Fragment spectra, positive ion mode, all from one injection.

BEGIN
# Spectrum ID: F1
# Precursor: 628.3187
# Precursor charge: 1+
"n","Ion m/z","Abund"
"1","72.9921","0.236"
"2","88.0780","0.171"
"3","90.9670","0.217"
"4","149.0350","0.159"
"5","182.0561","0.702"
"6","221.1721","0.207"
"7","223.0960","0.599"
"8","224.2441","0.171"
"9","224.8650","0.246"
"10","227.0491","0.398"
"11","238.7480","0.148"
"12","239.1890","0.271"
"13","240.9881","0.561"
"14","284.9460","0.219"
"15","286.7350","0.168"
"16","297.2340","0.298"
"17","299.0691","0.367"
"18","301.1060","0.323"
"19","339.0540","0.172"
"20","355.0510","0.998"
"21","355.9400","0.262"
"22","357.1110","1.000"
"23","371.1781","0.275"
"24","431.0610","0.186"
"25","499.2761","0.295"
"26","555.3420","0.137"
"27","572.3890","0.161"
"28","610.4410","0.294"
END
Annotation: Losses from the precursor: C5H7NO3 to 499.2761. RT = 1345 s

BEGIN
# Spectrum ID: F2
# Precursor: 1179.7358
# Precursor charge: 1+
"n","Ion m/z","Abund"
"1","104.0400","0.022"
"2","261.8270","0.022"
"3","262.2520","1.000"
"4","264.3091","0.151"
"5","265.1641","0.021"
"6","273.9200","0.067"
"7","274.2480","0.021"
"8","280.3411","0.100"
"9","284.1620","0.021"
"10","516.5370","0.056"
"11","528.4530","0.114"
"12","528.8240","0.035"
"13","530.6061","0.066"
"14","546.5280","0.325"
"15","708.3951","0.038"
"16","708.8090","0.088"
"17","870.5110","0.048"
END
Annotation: Tentative composition C59H107N2O21+. RT = 1346 s.
Peak formulas, by exact mass: 262.2520 C18H32N+

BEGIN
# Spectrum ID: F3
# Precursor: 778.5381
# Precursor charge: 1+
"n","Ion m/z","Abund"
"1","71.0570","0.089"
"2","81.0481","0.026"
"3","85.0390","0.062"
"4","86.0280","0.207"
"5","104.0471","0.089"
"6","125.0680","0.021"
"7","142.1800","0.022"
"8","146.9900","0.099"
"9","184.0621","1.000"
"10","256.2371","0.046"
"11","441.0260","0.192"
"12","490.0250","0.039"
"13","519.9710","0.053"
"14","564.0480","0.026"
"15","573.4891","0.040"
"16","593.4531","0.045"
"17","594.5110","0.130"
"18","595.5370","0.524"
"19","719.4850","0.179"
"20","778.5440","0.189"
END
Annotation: Tentative composition C44H77NO8P+. RT = 1346 s

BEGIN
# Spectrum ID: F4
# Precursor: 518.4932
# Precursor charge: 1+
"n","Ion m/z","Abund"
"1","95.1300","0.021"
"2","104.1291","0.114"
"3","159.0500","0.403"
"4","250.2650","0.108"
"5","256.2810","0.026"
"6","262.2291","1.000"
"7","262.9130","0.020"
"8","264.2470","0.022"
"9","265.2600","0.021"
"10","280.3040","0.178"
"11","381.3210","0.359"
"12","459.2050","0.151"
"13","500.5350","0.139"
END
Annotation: Tentative composition C34H64NO2+. Some main peaks are unassigned, so the spectrum may be mixed. RT = 1349 s

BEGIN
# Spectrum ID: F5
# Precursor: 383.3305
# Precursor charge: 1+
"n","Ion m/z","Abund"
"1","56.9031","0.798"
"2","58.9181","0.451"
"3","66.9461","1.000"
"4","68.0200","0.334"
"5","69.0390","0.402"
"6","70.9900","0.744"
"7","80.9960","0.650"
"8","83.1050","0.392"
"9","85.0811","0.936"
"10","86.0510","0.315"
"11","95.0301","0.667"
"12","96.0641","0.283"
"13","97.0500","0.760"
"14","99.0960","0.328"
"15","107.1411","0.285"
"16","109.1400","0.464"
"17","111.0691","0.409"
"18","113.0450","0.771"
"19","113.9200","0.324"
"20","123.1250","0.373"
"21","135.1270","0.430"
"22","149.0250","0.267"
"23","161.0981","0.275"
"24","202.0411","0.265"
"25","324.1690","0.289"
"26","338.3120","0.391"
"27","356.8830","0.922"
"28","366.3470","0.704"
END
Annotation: No confident match or formula. RT = 1351 s

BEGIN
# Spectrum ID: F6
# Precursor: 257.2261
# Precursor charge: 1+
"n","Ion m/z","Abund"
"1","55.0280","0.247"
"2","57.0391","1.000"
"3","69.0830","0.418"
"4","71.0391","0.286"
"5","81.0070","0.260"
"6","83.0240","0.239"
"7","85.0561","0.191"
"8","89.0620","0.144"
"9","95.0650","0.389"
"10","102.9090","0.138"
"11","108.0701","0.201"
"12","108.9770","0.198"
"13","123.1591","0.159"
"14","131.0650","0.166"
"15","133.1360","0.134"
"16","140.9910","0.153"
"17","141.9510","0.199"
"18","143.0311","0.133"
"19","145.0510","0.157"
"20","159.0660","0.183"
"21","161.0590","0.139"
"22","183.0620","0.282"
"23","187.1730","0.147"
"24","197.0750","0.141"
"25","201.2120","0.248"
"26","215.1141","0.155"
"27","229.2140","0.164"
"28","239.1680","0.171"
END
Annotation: Unknown. RT = 1352 s

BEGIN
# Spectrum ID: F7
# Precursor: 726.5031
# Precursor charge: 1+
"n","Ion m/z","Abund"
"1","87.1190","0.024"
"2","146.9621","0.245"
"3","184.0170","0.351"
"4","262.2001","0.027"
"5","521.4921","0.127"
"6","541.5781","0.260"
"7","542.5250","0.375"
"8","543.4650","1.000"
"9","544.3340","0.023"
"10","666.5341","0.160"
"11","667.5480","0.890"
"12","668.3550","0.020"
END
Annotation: Tentative composition C38H74NNaO8P+. A better scan would help confirm this. RT = 1355 s

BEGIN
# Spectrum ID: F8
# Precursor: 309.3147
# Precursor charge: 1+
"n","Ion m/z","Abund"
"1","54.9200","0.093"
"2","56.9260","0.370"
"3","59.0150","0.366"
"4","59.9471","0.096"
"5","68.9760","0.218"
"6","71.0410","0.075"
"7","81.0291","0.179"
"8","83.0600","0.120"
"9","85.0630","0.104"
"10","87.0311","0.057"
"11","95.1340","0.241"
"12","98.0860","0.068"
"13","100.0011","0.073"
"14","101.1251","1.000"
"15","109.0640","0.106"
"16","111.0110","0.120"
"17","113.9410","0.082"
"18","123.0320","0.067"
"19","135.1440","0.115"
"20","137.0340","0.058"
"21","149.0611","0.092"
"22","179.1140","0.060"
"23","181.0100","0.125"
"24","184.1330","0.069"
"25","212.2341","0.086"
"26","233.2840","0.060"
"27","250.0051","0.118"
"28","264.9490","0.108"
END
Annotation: Tentative composition C21H41O+. A better scan would help confirm this. Some main peaks are unassigned, so the spectrum may be mixed. RT = 1356 s

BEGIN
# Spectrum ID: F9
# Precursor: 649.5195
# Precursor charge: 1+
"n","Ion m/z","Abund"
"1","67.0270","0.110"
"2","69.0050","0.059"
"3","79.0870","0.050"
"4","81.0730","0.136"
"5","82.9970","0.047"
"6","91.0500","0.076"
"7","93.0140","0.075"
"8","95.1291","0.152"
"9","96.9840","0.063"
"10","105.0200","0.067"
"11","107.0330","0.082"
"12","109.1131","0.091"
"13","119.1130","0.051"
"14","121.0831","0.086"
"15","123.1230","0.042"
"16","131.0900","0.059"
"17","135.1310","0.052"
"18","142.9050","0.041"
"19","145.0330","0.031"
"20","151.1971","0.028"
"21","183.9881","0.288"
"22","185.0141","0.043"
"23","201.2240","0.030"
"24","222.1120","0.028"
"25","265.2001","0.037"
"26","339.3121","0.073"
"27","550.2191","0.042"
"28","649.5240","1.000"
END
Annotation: Unknown. RT = 1357 s

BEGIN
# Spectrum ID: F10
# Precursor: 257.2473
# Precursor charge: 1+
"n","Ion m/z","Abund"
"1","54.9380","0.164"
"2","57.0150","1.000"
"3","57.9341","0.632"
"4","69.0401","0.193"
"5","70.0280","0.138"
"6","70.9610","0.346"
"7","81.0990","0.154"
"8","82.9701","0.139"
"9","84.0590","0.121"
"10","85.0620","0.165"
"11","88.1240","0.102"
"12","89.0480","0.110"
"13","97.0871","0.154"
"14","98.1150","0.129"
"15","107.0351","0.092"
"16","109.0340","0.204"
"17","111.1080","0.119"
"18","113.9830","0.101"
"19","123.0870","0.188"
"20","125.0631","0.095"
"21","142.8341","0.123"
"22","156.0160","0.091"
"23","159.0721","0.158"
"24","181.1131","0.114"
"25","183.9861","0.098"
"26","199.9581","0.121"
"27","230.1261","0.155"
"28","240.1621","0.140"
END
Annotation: Unassigned. RT = 1359 s

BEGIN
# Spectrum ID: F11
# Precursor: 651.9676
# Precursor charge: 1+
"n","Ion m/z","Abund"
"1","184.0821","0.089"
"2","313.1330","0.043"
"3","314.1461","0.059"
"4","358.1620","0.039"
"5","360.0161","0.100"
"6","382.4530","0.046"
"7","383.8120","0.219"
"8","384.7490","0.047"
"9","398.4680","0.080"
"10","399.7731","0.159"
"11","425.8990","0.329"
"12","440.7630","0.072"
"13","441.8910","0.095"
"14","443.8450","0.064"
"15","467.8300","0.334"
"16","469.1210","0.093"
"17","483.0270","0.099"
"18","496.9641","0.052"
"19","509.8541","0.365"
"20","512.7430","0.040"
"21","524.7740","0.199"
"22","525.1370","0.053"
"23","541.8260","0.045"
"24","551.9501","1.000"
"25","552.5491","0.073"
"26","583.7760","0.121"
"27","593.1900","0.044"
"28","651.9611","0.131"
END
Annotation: Likely inorganic or metal-containing ion. RT = 1359 s

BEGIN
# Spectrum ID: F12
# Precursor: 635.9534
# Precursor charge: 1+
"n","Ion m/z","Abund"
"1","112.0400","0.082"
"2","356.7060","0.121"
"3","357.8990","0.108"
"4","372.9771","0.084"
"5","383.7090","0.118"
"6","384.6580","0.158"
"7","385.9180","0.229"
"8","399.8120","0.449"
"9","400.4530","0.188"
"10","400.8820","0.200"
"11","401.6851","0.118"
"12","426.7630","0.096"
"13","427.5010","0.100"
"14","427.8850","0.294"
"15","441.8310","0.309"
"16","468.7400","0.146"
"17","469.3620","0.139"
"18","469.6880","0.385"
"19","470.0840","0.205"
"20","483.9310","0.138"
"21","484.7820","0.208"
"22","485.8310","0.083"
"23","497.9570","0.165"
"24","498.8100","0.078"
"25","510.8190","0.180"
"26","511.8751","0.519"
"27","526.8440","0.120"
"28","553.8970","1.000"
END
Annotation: Likely inorganic or metal-containing ion. RT = 1360 s

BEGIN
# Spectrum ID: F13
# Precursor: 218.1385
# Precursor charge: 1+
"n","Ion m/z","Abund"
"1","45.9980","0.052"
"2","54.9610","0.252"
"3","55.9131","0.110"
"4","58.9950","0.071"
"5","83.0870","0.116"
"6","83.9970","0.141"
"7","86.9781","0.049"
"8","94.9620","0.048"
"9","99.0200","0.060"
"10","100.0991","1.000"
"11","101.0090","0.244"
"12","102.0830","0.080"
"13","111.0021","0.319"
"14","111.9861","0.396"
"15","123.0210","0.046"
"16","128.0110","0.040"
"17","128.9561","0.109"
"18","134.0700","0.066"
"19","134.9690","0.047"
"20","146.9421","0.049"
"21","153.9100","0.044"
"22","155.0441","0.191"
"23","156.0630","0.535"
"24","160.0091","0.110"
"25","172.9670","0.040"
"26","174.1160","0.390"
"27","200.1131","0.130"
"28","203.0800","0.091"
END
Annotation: Tentative composition C10H20NO4+. Some main peaks are unassigned, so the spectrum may be mixed. RT = 1362 s

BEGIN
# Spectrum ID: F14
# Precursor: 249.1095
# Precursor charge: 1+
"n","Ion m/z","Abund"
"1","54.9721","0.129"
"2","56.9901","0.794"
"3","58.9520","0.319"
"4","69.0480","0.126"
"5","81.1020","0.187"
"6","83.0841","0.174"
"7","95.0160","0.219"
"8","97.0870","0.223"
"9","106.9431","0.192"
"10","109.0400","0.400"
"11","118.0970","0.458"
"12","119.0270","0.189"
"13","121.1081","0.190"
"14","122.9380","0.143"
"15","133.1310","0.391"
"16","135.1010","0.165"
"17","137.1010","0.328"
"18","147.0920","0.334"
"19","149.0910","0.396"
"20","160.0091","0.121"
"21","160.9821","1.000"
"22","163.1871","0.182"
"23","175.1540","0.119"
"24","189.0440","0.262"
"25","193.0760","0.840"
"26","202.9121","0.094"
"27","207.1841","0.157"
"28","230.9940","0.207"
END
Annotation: Composition C12H18NaO4+; not identified further. Another ion of the same compound would help confirm this. Some main peaks are unassigned, so the spectrum may be mixed. RT = 1363 s

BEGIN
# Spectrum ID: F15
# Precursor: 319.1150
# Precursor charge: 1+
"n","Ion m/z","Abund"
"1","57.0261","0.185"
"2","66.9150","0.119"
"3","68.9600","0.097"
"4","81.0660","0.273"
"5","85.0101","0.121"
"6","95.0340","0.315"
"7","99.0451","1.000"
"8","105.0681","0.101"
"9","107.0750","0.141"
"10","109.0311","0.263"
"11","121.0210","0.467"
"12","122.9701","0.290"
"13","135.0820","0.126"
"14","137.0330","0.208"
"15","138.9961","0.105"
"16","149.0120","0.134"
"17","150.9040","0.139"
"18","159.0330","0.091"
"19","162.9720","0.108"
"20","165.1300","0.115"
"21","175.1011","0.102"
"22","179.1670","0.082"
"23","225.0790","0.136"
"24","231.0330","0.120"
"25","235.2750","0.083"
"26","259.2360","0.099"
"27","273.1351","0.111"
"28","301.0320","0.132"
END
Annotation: Tentative composition C15H20NaO6+. RT = 1363 s

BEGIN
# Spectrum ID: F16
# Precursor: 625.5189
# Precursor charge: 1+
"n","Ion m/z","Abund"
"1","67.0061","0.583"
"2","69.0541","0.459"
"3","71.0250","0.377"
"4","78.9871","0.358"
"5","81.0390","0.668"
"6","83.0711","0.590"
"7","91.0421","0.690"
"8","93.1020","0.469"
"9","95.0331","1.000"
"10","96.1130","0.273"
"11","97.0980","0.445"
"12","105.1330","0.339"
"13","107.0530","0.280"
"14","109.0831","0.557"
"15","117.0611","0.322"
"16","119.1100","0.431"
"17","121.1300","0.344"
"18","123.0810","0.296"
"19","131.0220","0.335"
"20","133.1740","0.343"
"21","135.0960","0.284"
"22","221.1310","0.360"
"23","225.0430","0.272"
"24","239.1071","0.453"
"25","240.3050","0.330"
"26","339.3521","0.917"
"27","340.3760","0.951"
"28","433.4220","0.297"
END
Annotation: Composition C41H69O4+; not identified further. A better scan would help confirm this. Some main peaks are unassigned, so the spectrum may be mixed. RT = 1364 s

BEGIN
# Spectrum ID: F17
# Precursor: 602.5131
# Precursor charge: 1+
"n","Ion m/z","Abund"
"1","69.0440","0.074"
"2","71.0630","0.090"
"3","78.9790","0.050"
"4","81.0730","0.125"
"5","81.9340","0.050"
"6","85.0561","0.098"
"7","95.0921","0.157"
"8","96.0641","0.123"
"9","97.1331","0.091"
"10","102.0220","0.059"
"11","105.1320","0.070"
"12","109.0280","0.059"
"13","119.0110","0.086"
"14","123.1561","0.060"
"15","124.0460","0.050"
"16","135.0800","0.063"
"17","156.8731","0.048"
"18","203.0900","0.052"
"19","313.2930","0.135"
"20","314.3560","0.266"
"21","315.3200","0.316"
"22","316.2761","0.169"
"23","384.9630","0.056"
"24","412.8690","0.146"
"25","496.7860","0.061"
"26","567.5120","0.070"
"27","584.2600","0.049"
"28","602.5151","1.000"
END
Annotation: Unassigned. RT = 1364 s

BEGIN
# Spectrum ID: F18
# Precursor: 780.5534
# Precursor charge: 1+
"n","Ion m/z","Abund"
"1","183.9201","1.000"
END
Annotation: Tentative composition C44H79NO8P+. Some main peaks are unassigned, so the spectrum may be mixed. RT = 1366 s

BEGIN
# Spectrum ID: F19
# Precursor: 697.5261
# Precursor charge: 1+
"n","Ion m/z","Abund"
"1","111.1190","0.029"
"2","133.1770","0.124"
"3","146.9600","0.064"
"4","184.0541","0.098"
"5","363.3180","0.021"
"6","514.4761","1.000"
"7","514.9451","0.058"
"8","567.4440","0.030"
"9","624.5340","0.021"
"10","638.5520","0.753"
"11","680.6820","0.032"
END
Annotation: Composition C37H75N2NaO6P+; not identified further. A better scan would help confirm this. RT = 1366 s

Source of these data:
Species: Homo sapiens
MS platform: Orbitrap Eclipse
Study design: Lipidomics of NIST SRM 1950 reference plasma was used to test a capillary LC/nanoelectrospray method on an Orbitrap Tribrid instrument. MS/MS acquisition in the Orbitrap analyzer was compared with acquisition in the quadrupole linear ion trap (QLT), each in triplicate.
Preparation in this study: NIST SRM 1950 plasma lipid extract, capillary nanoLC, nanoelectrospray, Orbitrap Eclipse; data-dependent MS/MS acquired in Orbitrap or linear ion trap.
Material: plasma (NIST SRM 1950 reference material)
Method: MS/MS in quadrupole linear ion trap
Data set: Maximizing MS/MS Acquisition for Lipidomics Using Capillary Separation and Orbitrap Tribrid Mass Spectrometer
Tags: lipidomics, nanoLC, tribrid instrument
Repository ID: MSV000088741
